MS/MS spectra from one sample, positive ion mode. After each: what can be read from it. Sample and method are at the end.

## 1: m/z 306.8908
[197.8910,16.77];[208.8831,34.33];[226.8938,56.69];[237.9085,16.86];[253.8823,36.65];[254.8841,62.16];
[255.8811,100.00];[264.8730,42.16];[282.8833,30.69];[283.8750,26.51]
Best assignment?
Likely inorganic or metal-containing ion. Confidence 0.80. Eluted at 40 s.

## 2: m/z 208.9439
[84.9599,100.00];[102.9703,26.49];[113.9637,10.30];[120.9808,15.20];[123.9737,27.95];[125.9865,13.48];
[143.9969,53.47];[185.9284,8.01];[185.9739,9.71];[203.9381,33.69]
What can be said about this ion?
Likely inorganic or metal-containing ion. Confidence 0.80. Eluted at 41 s.

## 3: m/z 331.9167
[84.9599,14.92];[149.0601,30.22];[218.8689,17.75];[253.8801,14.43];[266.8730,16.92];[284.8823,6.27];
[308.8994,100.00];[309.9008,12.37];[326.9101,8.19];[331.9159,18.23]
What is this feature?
Likely inorganic or metal-containing ion. Confidence 0.80. Eluted at 41 s.

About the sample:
Mass spectrometer: Q Exactive
Sample: run type: blank; method: Kinetex 1.7 um C18
Dataset: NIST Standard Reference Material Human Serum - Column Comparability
Keywords: GNPS, NIST, Serum, Chromatography
